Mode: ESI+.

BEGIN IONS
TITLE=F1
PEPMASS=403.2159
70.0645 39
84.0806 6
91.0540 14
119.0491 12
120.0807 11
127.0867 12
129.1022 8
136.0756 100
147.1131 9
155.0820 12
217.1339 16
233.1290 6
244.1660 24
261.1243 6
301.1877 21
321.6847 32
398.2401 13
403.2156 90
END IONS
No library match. No formula scored well. Low-mass fragments fit 147.1131 C6H15N2O2+, 136.0756 C8H10NO+, 129.1022 C6H13N2O+, 127.0867 C6H11N2O+, 120.0807 C8H10N+, 91.0540 C7H7+, 84.0806 C5H10N+. Possible markers: 136.0756 (tyrosine immonium). Observed at 250 s.

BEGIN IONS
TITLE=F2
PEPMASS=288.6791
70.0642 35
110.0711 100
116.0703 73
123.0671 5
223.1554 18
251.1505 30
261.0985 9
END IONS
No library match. No formula scored well. Observed at 251 s.

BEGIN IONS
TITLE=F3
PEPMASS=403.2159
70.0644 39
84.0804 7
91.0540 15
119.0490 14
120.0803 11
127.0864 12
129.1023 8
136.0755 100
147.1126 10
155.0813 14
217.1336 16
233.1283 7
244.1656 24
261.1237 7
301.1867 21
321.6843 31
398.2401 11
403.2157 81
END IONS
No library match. No formula scored well. Low-mass fragments fit 155.0813 C7H11N2O2+, 147.1126 C6H15N2O2+, 136.0755 C8H10NO+, 129.1023 C6H13N2O+, 127.0864 C6H11N2O+, 91.0540 C7H7+, 84.0804 C5H10N+. Possible markers: 136.0755 (tyrosine immonium), 91.0540 (benzyl or tropylium). Observed at 252 s.

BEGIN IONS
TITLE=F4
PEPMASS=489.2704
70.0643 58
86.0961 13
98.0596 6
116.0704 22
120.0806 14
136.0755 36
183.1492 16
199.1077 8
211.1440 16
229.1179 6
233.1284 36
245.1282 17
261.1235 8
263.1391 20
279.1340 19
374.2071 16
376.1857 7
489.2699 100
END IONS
Tentatively CC(C)CC(N)C(=O)N1CCCC1C(=O)NC(Cc1ccc(O)cc1)C(=O)N1CCCC1C(=O)O or a related isomer (C25H36N4O6, [M+H]+). Observed at 253 s.
Peaks: 70.0643 C4H8N+; 86.0961 C5H12N+; 98.0596 C5H8NO+; 116.0704 C5H10NO2+; 120.0806 C8H10N+; 136.0755 C8H10NO+; 183.1492 C10H19N2O+; 199.1077 C9H15N2O3+; 211.1440 C11H19N2O2+; 229.1179 C10H17N2O4+; 233.1284 C13H17N2O2+; 245.1282 C14H17N2O2+; 261.1235 C14H17N2O3+; 263.1391 C14H19N2O3+; 279.1340 C14H19N2O4+; 374.2071 C20H28N3O4+; 376.1857 C19H26N3O5+; 489.2699 C25H37N4O6+ (precursor)
Candidates for C25H36N4O6 [M+H]+, with the chance of each: CC(C)CC(N)C(=O)N1CCCC1C(=O)NC(Cc1ccc(O)cc1)C(=O)N1CCCC1C(=O)O: 11%; none of these: 89%

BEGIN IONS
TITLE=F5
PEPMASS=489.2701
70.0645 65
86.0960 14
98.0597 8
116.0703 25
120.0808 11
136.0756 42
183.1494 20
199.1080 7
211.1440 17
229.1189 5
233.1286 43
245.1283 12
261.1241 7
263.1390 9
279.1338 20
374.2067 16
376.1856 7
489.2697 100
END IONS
Tentatively CC(C)CC(N)C(=O)N1CCCC1C(=O)NC(Cc1ccc(O)cc1)C(=O)N1CCCC1C(=O)O or a related isomer (C25H36N4O6, [M+H]+). Likely class: Polypeptides. Observed at 254 s.
Peaks: 70.0645 C4H8N+; 86.0960 C5H12N+; 98.0597 C5H8NO+; 116.0703 C5H10NO2+; 120.0808 C8H10N+; 136.0756 C8H10NO+; 183.1494 C10H19N2O+; 199.1080 C9H15N2O3+; 211.1440 C11H19N2O2+; 229.1189 C10H17N2O4+; 233.1286 C13H17N2O2+; 245.1283 C14H17N2O2+; 261.1241 C14H17N2O3+; 263.1390 C14H19N2O3+; 279.1338 C14H19N2O4+; 374.2067 C20H28N3O4+; 489.2697 C25H37N4O6+ (precursor)
Candidates for C25H36N4O6 [M+H]+, with the chance of each: CC(C)CC(N)C(=O)N1CCCC1C(=O)NC(Cc1ccc(O)cc1)C(=O)N1CCCC1C(=O)O: 11%; none of these: 89%

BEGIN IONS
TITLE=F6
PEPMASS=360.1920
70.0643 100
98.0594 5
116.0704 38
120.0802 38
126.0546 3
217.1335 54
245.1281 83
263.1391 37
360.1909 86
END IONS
Likely Phe-Pro-Pro, NC(Cc1ccccc1)C(=O)N1CCCC1C(=O)N1CCCC1C(=O)O or a close isomer (C19H25N3O4, [M+H]+). Likely class: Polypeptides. Observed at 260 s.
Peaks: 70.0643 C4H8N+; 98.0594 C5H8NO+; 116.0704 C5H10NO2+; 120.0802 C8H10N+; 217.1335 C13H17N2O+; 245.1281 C14H17N2O2+; 263.1391 C14H19N2O3+ (C5H7NO lost); 360.1909 C19H26N3O4+ (precursor)
Candidates for C19H25N3O4 [M+H]+, with the chance of each: Phe-Pro-Pro, NC(Cc1ccccc1)C(=O)N1CCCC1C(=O)N1CCCC1C(=O)O: 73%; none of these: 27%

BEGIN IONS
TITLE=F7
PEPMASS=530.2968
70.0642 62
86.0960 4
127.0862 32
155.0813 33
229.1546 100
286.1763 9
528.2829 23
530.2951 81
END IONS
Tentatively CCC(C)C(NC(=O)C1CCCN1C(=O)C(Cc1ccccc1)NC(=O)C1CCCN1C(=O)CN)C(=O)O or a related isomer (C27H39N5O6, [M+H]+). Likely class: Polypeptides. Observed at 263 s.
Peaks: 70.0642 C4H8N+; 86.0960 C5H12N+; 127.0862 C6H11N2O+; 155.0813 C7H11N2O2+; 229.1546 C11H21N2O3+; 286.1763 C13H24N3O4+; 530.2951 C27H40N5O6+ (precursor)
Candidates for C27H39N5O6 [M+H]+, with the chance of each: CC(C)CC(NC(=O)C1CCCN1C(=O)C(Cc1ccccc1)NC(=O)C1CCCN1C(=O)CN)C(=O)O: 30%; CCC(C)C(NC(=O)C1CCCN1C(=O)C(Cc1ccccc1)NC(=O)C1CCCN1C(=O)CN)C(=O)O: 21%; none of these: 49%

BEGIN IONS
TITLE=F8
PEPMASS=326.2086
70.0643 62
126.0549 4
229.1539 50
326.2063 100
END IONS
Tentatively Pro-Pro-Ile, CCC(C)C(NC(=O)C1CCCN1C(=O)C1CCCN1)C(=O)O or a related isomer (C16H27N3O4, [M+H]+). Likely class: Polypeptides. Observed at 270 s.
Peaks: 70.0643 C4H8N+; 126.0549 C6H8NO2+; 229.1539 C11H21N2O3+ (C5H7NO lost); 326.2063 C16H28N3O4+ (precursor)
Candidates for C16H27N3O4 [M+H]+, with the chance of each: Pro-Pro-Ile, CCC(C)C(NC(=O)C1CCCN1C(=O)C1CCCN1)C(=O)O: 10%; Pro-Pro-Leu, CC(C)CC(NC(=O)C1CCCN1C(=O)C1CCCN1)C(=O)O: 8%; none of these: 82%

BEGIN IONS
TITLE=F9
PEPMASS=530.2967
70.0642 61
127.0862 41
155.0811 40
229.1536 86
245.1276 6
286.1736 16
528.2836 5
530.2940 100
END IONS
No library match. No formula scored well. Low-mass fragments fit 155.0811 C7H11N2O2+, 127.0862 C6H11N2O+. Observed at 270 s.

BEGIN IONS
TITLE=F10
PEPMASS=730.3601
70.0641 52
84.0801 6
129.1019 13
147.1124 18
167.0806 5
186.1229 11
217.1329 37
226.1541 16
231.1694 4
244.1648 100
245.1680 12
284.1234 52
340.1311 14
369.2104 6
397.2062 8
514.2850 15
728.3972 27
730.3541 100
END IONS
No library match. No formula scored well. Low-mass fragments fit 147.1124 C6H15N2O2+, 129.1019 C6H13N2O+. Observed at 272 s.

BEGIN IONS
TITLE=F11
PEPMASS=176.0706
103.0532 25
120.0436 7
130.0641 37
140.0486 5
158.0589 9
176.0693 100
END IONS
Composition C10H10NO2+; not identified further. A better scan would help confirm this. Observed at 281 s.

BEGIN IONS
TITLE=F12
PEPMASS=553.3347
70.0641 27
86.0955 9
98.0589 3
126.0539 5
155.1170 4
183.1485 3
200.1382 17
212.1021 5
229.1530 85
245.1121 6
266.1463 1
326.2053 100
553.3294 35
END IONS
Tentatively CCC(C)C(NC(=O)C(N)CC(N)=O)C(=O)N1CCCC1C(=O)N1CCCC1C(=O)NC(CC(C)C)C(=O)O or a related isomer (C26H44N6O7, [M+H]+). Likely class: Polypeptides. A better scan would help confirm this. Observed at 281 s.
Peaks: 86.0955 C5H12N+; 155.1170 C8H15N2O+; 212.1021 C9H14N3O3+; 553.3294 C26H45N6O7+ (precursor)
Candidates for C26H44N6O7 [M+H]+, with the chance of each: CCC(C)C(NC(=O)C(N)CC(N)=O)C(=O)N1CCCC1C(=O)N1CCCC1C(=O)NC(CC(C)C)C(=O)O: 30%; CCC(C)C(NC(=O)C1CCCN1C(=O)C1CCCN1C(=O)C(NC(=O)C(N)CC(N)=O)C(C)CC)C(=O)O (in silico): 9%; none of these: 61%

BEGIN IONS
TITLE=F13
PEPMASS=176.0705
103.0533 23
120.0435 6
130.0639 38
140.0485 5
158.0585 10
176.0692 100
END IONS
Composition C10H10NO2+; not identified further. A better scan would help confirm this. Observed at 282 s.

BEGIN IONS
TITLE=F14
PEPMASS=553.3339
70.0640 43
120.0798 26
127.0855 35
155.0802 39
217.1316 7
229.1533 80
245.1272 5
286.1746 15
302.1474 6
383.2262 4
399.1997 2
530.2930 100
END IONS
Composition C26H45N6O7+; not identified further. Likely class: Polypeptides. A better scan would help confirm this. Observed at 285 s.
Peaks: 120.0798 C8H10N+; 155.0802 C5H9N5O+•; 286.1746 C11H22N6O3+•

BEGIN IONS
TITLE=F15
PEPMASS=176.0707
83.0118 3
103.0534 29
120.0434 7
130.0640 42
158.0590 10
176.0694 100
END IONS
Composition C10H10NO2+; not identified further. A better scan would help confirm this. Observed at 286 s.

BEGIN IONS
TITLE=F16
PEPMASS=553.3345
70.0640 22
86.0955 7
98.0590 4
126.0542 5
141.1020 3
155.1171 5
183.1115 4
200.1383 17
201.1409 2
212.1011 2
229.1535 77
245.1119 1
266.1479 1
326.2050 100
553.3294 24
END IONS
Tentatively CCC(C)C(NC(=O)C(N)CC(N)=O)C(=O)N1CCCC1C(=O)N1CCCC1C(=O)NC(CC(C)C)C(=O)O or a related isomer (C26H44N6O7, [M+H]+). Likely class: Polypeptides. A better scan would help confirm this. Observed at 286 s.
Peaks: 86.0955 C5H12N+; 126.0542 C6H8NO2+; 155.1171 C8H15N2O+; 553.3294 C26H45N6O7+ (precursor)
Candidates for C26H44N6O7 [M+H]+, with the chance of each: CCC(C)C(NC(=O)C(N)CC(N)=O)C(=O)N1CCCC1C(=O)N1CCCC1C(=O)NC(CC(C)C)C(=O)O: 30%; CCC(C)C(NC(=O)C1CCCN1C(=O)C1CCCN1C(=O)C(NC(=O)C(N)CC(N)=O)C(C)CC)C(=O)O (in silico): 9%; none of these: 61%

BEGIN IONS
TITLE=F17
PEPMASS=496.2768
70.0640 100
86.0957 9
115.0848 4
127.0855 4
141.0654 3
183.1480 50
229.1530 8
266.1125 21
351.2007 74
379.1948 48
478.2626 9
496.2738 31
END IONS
Ion C23H38N5O7+, likely [M+H]+ of C23H37N5O7; structure open. Observed at 287 s.

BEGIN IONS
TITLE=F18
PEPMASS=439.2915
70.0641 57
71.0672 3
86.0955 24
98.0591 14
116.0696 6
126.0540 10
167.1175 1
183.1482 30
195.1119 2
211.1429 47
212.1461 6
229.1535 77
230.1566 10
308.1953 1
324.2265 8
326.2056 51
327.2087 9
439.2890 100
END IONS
Best ion formula, uncertain: C22H39N4O5+. This spectrum alone may not be enough to confirm it. Observed at 287 s.

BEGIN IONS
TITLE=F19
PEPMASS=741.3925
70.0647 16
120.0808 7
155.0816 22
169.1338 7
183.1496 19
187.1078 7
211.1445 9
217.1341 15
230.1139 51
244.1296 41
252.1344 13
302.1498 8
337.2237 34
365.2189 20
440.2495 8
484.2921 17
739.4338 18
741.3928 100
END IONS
Tentatively CCC(C)C(NC(=O)C1CCCN1C(=O)CNC(=O)C1CCCN1C(=O)C(N)Cc1ccccc1)C(=O)N1CCCC1C(=O)NC(CC(N)=O)C(=O)O or a related isomer (C36H52N8O9, [M+H]+). Observed at 291 s.
Peaks: 70.0647 C4H8N+; 120.0808 C8H10N+; 155.0816 C7H11N2O2+; 169.1338 C9H17N2O+; 183.1496 C10H19N2O+; 187.1078 C8H15N2O3+; 211.1445 C11H19N2O2+; 217.1341 C13H17N2O+; 252.1344 C12H18N3O3+; 302.1498 C16H20N3O3+; 337.2237 C17H29N4O3+; 440.2495 C20H34N5O6+; 484.2921 C26H38N5O4+; 741.3928 C36H53N8O9+ (precursor)
Candidates for C36H52N8O9 [M+H]+, with the chance of each: CCC(C)C(NC(=O)C1CCCN1C(=O)CNC(=O)C1CCCN1C(=O)C(N)Cc1ccccc1)C(=O)N1CCCC1C(=O)NC(CC(N)=O)C(=O)O: 15%; none of these: 85%

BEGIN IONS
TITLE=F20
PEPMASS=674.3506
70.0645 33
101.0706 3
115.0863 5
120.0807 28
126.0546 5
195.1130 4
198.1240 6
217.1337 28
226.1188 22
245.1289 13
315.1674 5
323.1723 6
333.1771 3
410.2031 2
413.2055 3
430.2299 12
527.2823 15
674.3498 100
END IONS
Likely CC(C)C(NC(=O)C(CO)NC(=O)C(CCC(N)=O)NC(=O)C1CCCN1C(=O)C1CCCN1C(=O)C(N)Cc1ccccc1)C(=O)O or a close isomer (C32H47N7O9, [M+H]+). Likely class: Polypeptides. Observed at 292 s.
Peaks: 70.0645 C4H8N+; 101.0706 C4H9N2O+; 115.0863 C5H11N2O+; 120.0807 C8H10N+; 126.0546 C6H8NO2+; 195.1130 C10H15N2O2+; 198.1240 C9H16N3O2+; 217.1337 C13H17N2O+; 226.1188 C10H16N3O3+; 245.1289 C14H17N2O2+; 315.1674 C15H25NO6+•; 323.1723 C15H23N4O4+; 333.1771 C13H25N4O6+; 410.2031 C18H28N5O6+; 430.2299 C18H32N5O7+; 527.2823 C23H39N6O8+; 674.3498 C32H48N7O9+ (precursor)
Candidates for C32H47N7O9 [M+H]+, with the chance of each: CC(C)C(NC(=O)C(CO)NC(=O)C(CCC(N)=O)NC(=O)C1CCCN1C(=O)C1CCCN1C(=O)C(N)Cc1ccccc1)C(=O)O: 76%; none of these: 24%

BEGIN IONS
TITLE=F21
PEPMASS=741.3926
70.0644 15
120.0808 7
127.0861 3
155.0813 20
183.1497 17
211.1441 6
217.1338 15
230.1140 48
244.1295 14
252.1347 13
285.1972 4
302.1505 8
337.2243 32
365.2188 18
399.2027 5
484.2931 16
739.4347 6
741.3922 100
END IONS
Ion C36H53N8O9+, likely [M+H]+ of C36H52N8O9; structure open. Observed at 293 s.
Peaks: 70.0644 C4H8N+; 120.0808 C8H10N+; 127.0861 C6H11N2O+; 155.0813 C7H11N2O2+; 183.1497 C10H19N2O+; 211.1441 C11H19N2O2+; 217.1338 C13H17N2O+; 244.1295 C10H18N3O4+; 252.1347 C12H18N3O3+; 302.1505 C16H20N3O3+; 337.2243 C17H29N4O3+; 399.2027 C21H27N4O4+; 741.3922 C36H53N8O9+ (precursor)
Candidates for C36H52N8O9 [M+H]+, with the chance of each: CCC(C)C(NC(=O)C1CCCN1C(=O)CNC(=O)C1CCCN1C(=O)C(N)Cc1ccccc1)C(=O)N1CCCC1C(=O)NC(CC(N)=O)C(=O)O: 47%; none of these: 53%

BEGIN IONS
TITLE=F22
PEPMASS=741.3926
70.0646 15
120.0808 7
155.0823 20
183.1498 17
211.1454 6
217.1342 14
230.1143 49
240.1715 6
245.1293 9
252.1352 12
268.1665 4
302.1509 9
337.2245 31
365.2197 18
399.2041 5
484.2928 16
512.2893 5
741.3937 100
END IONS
Ion C36H53N8O9+, likely [M+H]+ of C36H52N8O9; structure open. Observed at 294 s.
Peaks: 70.0646 C4H8N+; 120.0808 C8H10N+; 155.0823 C7H11N2O2+; 183.1498 C10H19N2O+; 217.1342 C13H17N2O+; 240.1715 C12H22N3O2+; 245.1293 C14H17N2O2+; 268.1665 C13H22N3O3+; 337.2245 C19H31NO4+•; 365.2197 C19H25N8+; 399.2041 C22H23N8+; 484.2928 C26H38N5O4+; 741.3937 C36H53N8O9+ (precursor)
Candidates for C36H52N8O9 [M+H]+, with the chance of each: CCC(C)C(NC(=O)C1CCCN1C(=O)CNC(=O)C1CCCN1C(=O)C(N)Cc1ccccc1)C(=O)N1CCCC1C(=O)NC(CC(N)=O)C(=O)O: 47%; none of these: 53%

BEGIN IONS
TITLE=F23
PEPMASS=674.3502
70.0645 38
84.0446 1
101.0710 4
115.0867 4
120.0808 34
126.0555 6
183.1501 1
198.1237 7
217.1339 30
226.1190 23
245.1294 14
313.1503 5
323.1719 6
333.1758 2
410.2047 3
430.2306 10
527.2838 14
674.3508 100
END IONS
Likely CC(C)C(NC(=O)C(CO)NC(=O)C(CCC(N)=O)NC(=O)C1CCCN1C(=O)C1CCCN1C(=O)C(N)Cc1ccccc1)C(=O)O or a close isomer (C32H47N7O9, [M+H]+). Likely class: Polypeptides. Observed at 295 s.
Peaks: 70.0645 C4H8N+; 101.0710 C4H9N2O+; 115.0867 C5H11N2O+; 120.0808 C8H10N+; 126.0555 C6H8NO2+; 198.1237 C9H16N3O2+; 217.1339 C13H17N2O+; 226.1190 C10H16N3O3+; 245.1294 C14H17N2O2+; 323.1719 C15H23N4O4+; 430.2306 C18H32N5O7+; 674.3508 C32H48N7O9+ (precursor)
Candidates for C32H47N7O9 [M+H]+, with the chance of each: CC(C)C(NC(=O)C(CO)NC(=O)C(CCC(N)=O)NC(=O)C1CCCN1C(=O)C1CCCN1C(=O)C(N)Cc1ccccc1)C(=O)O: 76%; none of these: 24%

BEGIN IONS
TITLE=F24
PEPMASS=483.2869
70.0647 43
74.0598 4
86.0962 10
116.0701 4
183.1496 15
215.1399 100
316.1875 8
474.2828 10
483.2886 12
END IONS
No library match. No formula scored well. Low-mass fragments fit 86.0962 C5H12N+, 70.0647 C4H8N+. Possible markers: 70.0647 (proline immonium). Observed at 295 s.

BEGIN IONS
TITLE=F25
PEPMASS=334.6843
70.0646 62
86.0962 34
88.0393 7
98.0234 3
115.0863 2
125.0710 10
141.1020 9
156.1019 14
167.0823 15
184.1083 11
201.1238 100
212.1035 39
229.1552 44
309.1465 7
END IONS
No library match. No formula scored well. Low-mass fragments fit 125.0710 C6H9N2O+, 88.0393 C3H6NO2+, 86.0962 C5H12N+. Possible markers: 86.0962 (leucine or isoleucine immonium). Observed at 296 s.

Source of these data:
Source: Burkholderia thailandensis
MS platform: impact II
Preparation in this study: Extracts of adherent cells and conditioned media analysed by LC-MS/MS on a Bruker impact II qTOF.
Run details: material: bacterial culture extract; strain: E264
Dataset: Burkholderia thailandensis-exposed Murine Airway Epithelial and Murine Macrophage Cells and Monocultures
